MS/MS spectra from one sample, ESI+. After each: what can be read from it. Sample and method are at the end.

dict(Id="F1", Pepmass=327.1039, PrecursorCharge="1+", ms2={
    84.9603: 24,
    85.0287: (8, "C4H5O2+"),
    104.1071: 7,
    121.0649: (9, "C8H9O+"),
    165.0544: (7, "C9H9O3+"),
    167.0699: (11, "C9H11O3+"),
    197.0419: (7, "C10H7F2O2+"),
    201.1272: (12, "C14H17O+"),
    207.0628: (20, "C12H9F2O+"),
    235.0578: (45, "C13H9F2O2+"),
    239.0227: 7,
    249.0060: 8,
    249.0722: (7, "C14H11F2O2+"),
    251.0216: 12,
    263.0505: 5,
    267.0180: 21,
    269.0320: 11,
    281.0307: 6,
    286.0381: 11,
    295.0777: (41, "C15H13F2O4+"),
    309.0279: 36,
    327.1035: (100, "C16H17F2O5+ (precursor)")
})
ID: Ion formula probably C16H17F2O5+. Elutes at 160 s.
Ranked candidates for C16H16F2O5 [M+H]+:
COC(=O)C1=C(O)CCC(C(=O)OC)(c2ccc(F)cc2F)C1 (17%)
COC(=O)C1CC(C(=O)OC)(c2ccc(F)cc2F)CCC1=O (10%)
none of these (73%)

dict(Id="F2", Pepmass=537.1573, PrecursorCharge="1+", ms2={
    163.0365: (12, "C7H8NaO3+"),
    195.0631: (5, "C8H12NaO4+"),
    263.0524: (100, "C11H12NaO6+"),
    265.0681: (8, "C11H14NaO6+"),
    297.0941: (62, "C12H18NaO7+")
})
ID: Likely formula C23H30O13 ([M+Na]+, ion C23H30NaO13+). Elutes at 162 s.

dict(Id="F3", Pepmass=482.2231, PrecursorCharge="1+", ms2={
    79.0548: (21, "C6H7+"),
    81.0704: (17, "C6H9+"),
    97.0287: (14, "C5H5O2+"),
    97.0652: (24, "C6H9O+"),
    99.0446: (17, "C5H7O2+"),
    107.0494: (19, "C7H7O+"),
    125.0598: (29, "C7H9O2+"),
    135.0440: (65, "C8H7O2+"),
    157.0860: (16, "C8H13O3+"),
    159.0651: (57, "C7H11O4+"),
    169.0859: (62, "C9H13O3+"),
    185.0957: (22, "C13H13O+"),
    189.0908: (19, "C12H13O2+"),
    203.1069: (18, "C13H15O2+"),
    207.0628: 25,
    207.1019: (19, "C12H15O3+"),
    208.0670: 21,
    208.0966: (85, "C11H14NO3+"),
    213.0905: (27, "C14H13O2+"),
    231.1013: (26, "C14H15O3+"),
    249.1118: (77, "C14H17O4+"),
    267.1223: 100
})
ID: Ion formula probably C20H36NO12+. Elutes at 164 s.

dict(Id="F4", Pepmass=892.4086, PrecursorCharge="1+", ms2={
    85.0289: (6, "C4H5O2+"),
    91.0548: 3,
    119.0492: (5, "C8H7O+"),
    147.0440: (100, "C9H7O2+"),
    155.1178: (15, "C8H15N2O+"),
    157.1335: (18, "C8H17N2O+"),
    172.1443: (7, "C8H18N3O+"),
    177.0544: (5, "C10H9O3+"),
    191.0701: (20, "C11H11O3+"),
    204.1017: 4,
    218.1178: (5, "C13H16NO2+"),
    275.1756: 3,
    292.2017: (34, "C16H26N3O2+"),
    892.4110: (10, "C43H62N3O17+ (precursor)")
})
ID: Ion formula probably C43H62N3O17+. Elutes at 164 s.

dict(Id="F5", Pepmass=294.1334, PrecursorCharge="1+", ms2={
    190.0860: 2,
    192.0650: (2, "C10H10NO3+"),
    202.0860: (4, "C12H12NO2+"),
    218.0811: 1,
    220.0607: 1,
    220.0963: 1,
    230.0810: (5, "C13H12NO3+"),
    232.0965: (2, "C13H14NO3+"),
    262.1071: (39, "C14H16NO4+"),
    262.1417: 3,
    263.1151: 2,
    264.0865: (6, "C13H14NO5+"),
    264.1227: (5, "C14H18NO4+"),
    294.1336: (100, "C15H20NO5+ (precursor)")
})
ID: Ion formula probably C15H20NO5+. Elutes at 164 s.

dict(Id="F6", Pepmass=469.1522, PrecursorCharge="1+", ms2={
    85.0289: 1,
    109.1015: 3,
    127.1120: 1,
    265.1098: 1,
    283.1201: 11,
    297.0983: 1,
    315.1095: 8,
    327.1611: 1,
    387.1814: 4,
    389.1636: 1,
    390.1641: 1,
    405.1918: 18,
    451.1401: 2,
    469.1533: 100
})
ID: Low-mass fragments fit 109.1015 C8H13+, 85.0289 C4H5O2+. Elutes at 165 s.

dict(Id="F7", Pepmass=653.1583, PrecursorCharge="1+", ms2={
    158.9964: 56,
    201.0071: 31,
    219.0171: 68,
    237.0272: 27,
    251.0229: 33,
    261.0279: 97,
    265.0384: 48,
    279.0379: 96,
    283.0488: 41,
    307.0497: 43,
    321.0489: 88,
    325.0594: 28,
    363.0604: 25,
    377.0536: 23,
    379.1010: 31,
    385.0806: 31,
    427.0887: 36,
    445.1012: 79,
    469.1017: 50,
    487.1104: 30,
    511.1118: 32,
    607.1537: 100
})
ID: Neutral losses: CH2O2 to 607.1537. Elutes at 167 s.

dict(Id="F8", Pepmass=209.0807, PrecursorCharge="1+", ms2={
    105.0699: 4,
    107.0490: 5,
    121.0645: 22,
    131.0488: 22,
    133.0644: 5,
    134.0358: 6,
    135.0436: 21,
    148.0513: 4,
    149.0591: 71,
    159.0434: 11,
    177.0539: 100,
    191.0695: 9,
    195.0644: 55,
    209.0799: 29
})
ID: Composition C11H13O4+; not identified further. This ion alone may not settle the call. Elutes at 168 s.

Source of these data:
Organism: Stachytarpheta cayennensis
Mass spectrometer: Q Exactive
Extract: methanol-water (4:1)
Material: plant
Latitude and longitude as deposited: 21.64 N, 158.05 W
Method: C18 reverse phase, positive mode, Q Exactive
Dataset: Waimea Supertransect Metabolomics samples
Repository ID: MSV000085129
